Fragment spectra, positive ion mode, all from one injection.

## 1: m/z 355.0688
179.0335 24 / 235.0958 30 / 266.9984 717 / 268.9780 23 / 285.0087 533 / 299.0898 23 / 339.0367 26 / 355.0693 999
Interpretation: Likely siloxane background ion. Estimated probability 0.95. Elutes at 8.2 min.

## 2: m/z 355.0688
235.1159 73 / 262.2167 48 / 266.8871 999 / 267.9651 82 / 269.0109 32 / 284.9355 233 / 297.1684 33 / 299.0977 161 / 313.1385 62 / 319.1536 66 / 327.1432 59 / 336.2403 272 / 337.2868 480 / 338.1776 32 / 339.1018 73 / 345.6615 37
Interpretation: Likely siloxane background ion. A better scan would help confirm this. Estimated probability 0.93. Elutes at 8.2 min.

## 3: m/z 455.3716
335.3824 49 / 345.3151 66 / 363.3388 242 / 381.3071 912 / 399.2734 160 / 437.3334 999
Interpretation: Best ion formula, uncertain: C27H51O5+. A better scan would help confirm this. Some main peaks are unassigned, so the spectrum may be mixed. Elutes at 8.2 min.

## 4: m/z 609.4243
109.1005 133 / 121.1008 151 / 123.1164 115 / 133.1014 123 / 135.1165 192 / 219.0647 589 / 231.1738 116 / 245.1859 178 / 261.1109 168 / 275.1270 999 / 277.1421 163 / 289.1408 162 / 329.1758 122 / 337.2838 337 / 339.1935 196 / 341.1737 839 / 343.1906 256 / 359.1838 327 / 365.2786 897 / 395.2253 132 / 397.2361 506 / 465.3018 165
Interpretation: Low-mass fragments fit 135.1165 C10H15+, 133.1014 C10H13+, 123.1164 C9H15+, 121.1008 C9H13+, 109.1005 C8H13+. Candidate ion formulas, none certain: C37H57N2O5+ (score 0.25, explains 89%). Elutes at 8.2 min.

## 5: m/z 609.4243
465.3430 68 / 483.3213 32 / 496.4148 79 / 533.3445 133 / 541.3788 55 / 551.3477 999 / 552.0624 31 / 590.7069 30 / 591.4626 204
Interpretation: Candidate ion formulas, none certain: C37H57N2O5+ (score 0.16, explains 49%). Elutes at 8.2 min.

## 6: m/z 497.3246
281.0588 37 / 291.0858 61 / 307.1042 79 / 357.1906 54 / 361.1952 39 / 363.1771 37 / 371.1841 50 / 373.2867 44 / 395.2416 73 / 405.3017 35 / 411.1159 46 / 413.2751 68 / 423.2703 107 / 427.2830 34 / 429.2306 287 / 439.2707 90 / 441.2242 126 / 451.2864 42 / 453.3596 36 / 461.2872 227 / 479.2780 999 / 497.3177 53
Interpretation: Composition C31H45O5+; not identified further. A better scan would help confirm this. Some main peaks are unassigned, so the spectrum may be mixed. Elutes at 8.2 min.

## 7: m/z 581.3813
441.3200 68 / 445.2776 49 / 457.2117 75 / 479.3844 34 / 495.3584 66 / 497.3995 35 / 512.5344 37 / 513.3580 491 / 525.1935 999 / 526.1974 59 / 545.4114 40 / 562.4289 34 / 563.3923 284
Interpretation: Best ion formula, uncertain: C36H53O6+. Some main peaks are unassigned, so the spectrum may be mixed. Elutes at 8.3 min.

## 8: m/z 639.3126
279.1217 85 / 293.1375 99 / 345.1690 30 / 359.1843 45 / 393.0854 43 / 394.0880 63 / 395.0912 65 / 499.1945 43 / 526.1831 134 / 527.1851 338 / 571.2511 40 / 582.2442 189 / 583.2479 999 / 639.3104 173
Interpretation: Candidate ion formulas, none certain: C34H48NaO10+ (score 0.27, explains 80%). Elutes at 8.3 min.

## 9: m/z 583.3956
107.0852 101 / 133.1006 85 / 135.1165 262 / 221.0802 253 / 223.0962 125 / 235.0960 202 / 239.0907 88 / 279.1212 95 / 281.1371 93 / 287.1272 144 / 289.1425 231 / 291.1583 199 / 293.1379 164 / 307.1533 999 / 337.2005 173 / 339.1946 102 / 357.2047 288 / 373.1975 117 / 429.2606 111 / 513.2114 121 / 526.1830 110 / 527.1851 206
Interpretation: Low-mass fragments fit 135.1165 C10H15+, 133.1006 C10H13+, 107.0852 C8H11+. Candidate ion formulas, none certain: C36H55O6+ (score 0.26, explains 83%). Elutes at 8.3 min.

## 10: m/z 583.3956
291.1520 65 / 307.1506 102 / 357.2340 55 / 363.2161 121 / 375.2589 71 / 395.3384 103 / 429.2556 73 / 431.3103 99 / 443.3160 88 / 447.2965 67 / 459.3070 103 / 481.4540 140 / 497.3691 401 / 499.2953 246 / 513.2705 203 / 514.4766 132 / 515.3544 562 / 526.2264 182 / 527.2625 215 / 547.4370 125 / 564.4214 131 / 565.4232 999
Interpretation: Best ion formula, uncertain: C36H55O6+. A better scan would help confirm this. Some main peaks are unassigned, so the spectrum may be mixed. Elutes at 8.3 min.

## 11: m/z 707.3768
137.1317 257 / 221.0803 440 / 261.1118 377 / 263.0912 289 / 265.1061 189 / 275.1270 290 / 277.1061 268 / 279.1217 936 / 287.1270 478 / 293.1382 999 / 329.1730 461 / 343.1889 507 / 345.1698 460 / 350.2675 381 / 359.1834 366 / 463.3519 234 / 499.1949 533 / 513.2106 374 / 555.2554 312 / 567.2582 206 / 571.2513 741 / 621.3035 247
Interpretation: Candidate ion formulas, none certain: C41H55O10+ (score 0.64, explains 92%). If right, neutral C41H54O10, [M+H]+. Assuming C41H55O10+: assigned ions: 621.3035 C36H45O9+, 571.2513 C31H39O10+, 567.2582 C32H39O9+, 555.2554 C31H39O9+, 513.2106 C28H33O9+, 499.1949 C27H31O9+, 359.1834 C21H27O5+, 345.1698 C20H25O5+, 343.1889 C21H27O4+, 329.1730 C20H25O4+, 293.1382 C16H21O5+, 287.1270 C17H19O4+, 279.1217 C15H19O5+, 277.1061 C15H17O5+, 275.1270 C16H19O4+, 265.1061 C14H17O5+, 263.0912 C14H15O5+, 261.1118 C15H17O4+, 221.0803 C12H13O4+, 137.1317 C10H17+. Elutes at 8.3 min.

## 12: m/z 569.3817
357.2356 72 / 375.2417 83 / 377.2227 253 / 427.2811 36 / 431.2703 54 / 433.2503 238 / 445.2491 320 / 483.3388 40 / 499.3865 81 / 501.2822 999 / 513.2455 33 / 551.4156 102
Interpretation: Composition C35H53O6+; not identified further. A better scan would help confirm this. Some main peaks are unassigned, so the spectrum may be mixed. Elutes at 8.3 min.

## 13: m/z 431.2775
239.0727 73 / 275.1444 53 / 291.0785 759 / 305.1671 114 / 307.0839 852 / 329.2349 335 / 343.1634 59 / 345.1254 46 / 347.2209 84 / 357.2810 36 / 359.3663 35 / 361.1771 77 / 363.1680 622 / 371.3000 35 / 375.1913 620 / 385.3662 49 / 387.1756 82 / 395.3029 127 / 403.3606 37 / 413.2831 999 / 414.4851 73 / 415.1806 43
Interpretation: Composition C26H39O5+; not identified further. A better scan would help confirm this. Some main peaks are unassigned, so the spectrum may be mixed. Elutes at 8.3 min.

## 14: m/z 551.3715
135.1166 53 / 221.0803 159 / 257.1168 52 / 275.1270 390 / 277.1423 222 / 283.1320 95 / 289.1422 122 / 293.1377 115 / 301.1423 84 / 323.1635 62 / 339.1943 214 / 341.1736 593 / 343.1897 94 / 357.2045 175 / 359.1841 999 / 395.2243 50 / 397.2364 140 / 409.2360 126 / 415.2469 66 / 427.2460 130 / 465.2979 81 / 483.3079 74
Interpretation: Ion C35H51O5+, likely [M+H]+ of C35H50O5; structure open. Estimated probability 0.74. Elutes at 8.3 min.
Peak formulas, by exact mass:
- 483.3079 C30H43O5+ loss of C5H8
- 465.2979 C30H41O4+ loss of C5H10O
- 427.2460 C26H35O5+
- 415.2469 C25H35O5+
- 409.2360 C26H33O4+
- 397.2364 C25H33O4+
- 359.1841 C21H27O5+
- 357.2045 C22H29O4+
- 343.1897 C21H27O4+
- 341.1736 C21H25O4+
- 339.1943 C22H27O3+
- 323.1635 C21H23O3+
- 301.1423 C18H21O4+
- 293.1377 C16H21O5+
- 289.1422 C17H21O4+
- 283.1320 C18H19O3+
- 277.1423 C16H21O4+
- 275.1270 C16H19O4+
- 257.1168 C16H17O3+
- 221.0803 C12H13O4+
- 135.1166 C10H15+

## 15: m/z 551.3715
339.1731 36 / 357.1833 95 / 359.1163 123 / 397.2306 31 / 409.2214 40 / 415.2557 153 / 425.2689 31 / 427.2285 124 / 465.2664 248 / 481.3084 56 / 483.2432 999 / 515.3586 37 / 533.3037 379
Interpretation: Best ion formula, uncertain: C35H51O5+. A better scan would help confirm this. Some main peaks are unassigned, so the spectrum may be mixed. Elutes at 8.3 min.

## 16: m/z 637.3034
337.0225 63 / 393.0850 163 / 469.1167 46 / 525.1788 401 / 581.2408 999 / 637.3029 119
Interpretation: Neutral losses: C4H8 to 581.2408. Candidate ion formulas, none certain: C29H49O15+ (score 0.88, explains 96%). If right, neutral C29H48O15, [M+H]+. Assuming C29H49O15+: assigned ions: 581.2408 C25H41O15+, 525.1788 C21H33O15+, 469.1167 C17H25O15+, 393.0850 C11H21O15+, 337.0225 C7H13O15+. Elutes at 8.3 min.

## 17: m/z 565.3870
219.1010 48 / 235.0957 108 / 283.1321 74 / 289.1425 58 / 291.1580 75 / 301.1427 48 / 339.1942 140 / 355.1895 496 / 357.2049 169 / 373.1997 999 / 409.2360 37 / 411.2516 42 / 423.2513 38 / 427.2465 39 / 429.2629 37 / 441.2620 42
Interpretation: Best ion formula, uncertain: C36H53O5+. Class: Prenol lipids. Estimated probability 0.88. Elutes at 8.4 min.
Peak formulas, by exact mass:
- 441.2620 C27H37O5+
- 411.2516 C26H35O4+
- 373.1997 C22H29O5+
- 357.2049 C22H29O4+
- 355.1895 C22H27O4+
- 339.1942 C22H27O3+
- 301.1427 C18H21O4+
- 291.1580 C17H23O4+
- 289.1425 C17H21O4+
- 283.1321 C18H19O3+
- 235.0957 C13H15O4+
- 219.1010 C13H15O3+

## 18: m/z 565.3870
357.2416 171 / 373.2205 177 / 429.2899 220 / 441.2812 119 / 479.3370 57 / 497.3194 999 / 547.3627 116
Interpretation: Best ion formula, uncertain: C36H53O5+. A better scan would help confirm this. Some main peaks are unassigned, so the spectrum may be mixed. Elutes at 8.4 min.

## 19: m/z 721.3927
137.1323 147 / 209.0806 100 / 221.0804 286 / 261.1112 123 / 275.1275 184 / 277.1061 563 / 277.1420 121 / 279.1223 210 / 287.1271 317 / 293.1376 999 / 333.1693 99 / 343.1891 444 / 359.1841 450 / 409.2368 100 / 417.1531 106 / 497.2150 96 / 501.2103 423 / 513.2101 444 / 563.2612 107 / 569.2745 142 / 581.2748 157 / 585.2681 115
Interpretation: Candidate ion formulas, none certain: C42H57O10+ (score 0.64, explains 100%). If right, neutral C42H56O10, [M+H]+. Assuming C42H57O10+: fragments: 585.2681 C32H41O10+, 581.2748 C33H41O9+, 569.2745 C32H41O9+, 563.2612 C33H39O8+, 513.2101 C28H33O9+, 501.2103 C27H33O9+, 497.2150 C28H33O8+, 417.1531 C22H25O8+, 409.2368 C26H33O4+, 359.1841 C21H27O5+, 343.1891 C21H27O4+, 333.1693 C19H25O5+, 293.1376 C16H21O5+, 287.1271 C17H19O4+, 279.1223 C15H19O5+, 277.1420 C16H21O4+, 277.1061 C15H17O5+, 275.1275 C16H19O4+, 261.1112 C15H17O4+, 221.0804 C12H13O4+, 209.0806 C11H13O4+, 137.1323 C10H17+. Elutes at 8.4 min.

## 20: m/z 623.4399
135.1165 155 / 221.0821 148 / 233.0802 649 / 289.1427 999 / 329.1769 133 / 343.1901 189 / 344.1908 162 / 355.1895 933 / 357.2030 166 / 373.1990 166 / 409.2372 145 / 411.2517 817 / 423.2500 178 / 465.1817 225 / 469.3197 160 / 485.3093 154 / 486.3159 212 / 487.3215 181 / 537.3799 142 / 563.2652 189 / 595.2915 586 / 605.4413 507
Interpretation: Low-mass fragments fit 135.1165 C10H15+. Elutes at 8.4 min.

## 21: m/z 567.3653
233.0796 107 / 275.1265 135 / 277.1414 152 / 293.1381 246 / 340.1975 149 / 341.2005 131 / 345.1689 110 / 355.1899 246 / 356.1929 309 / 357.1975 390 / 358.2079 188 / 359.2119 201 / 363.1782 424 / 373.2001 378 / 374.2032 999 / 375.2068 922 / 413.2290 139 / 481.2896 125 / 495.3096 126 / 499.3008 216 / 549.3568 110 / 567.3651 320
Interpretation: Ion C35H51O6+, likely [M+H]+ of C35H50O6; structure open. Some main peaks are unassigned, so the spectrum may be mixed. Elutes at 8.4 min.

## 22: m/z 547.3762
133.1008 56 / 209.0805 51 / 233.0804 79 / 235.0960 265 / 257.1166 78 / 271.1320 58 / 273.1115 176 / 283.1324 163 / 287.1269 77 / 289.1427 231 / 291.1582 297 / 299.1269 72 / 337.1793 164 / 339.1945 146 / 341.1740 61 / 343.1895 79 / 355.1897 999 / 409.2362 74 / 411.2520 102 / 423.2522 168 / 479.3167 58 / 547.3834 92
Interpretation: Best ion formula, uncertain: C36H51O4+. Another ion of the same compound would help confirm this. Estimated probability 0.85. Elutes at 8.4 min.
Peak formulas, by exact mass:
- 423.2522 C27H35O4+
- 411.2520 C26H35O4+
- 409.2362 C26H33O4+
- 355.1897 C22H27O4+
- 343.1895 C21H27O4+
- 341.1740 C21H25O4+
- 339.1945 C22H27O3+
- 337.1793 C22H25O3+
- 299.1269 C18H19O4+
- 291.1582 C17H23O4+
- 289.1427 C17H21O4+
- 287.1269 C17H19O4+
- 283.1324 C18H19O3+
- 273.1115 C16H17O4+
- 271.1320 C17H19O3+
- 257.1166 C16H17O3+
- 235.0960 C13H15O4+
- 233.0804 C13H13O4+
- 209.0805 C11H13O4+
- 133.1008 C10H13+

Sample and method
Source given for the study: soil microbial community
MS platform: LTQ Orbitrap Velos Pro
Treatment: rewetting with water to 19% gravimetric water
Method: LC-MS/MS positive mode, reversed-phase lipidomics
Material: arid grassland soil
Time: 30 min after wet-up
Project: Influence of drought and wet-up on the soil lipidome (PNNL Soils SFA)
Tags: soil lipidomics, drought, wet-up
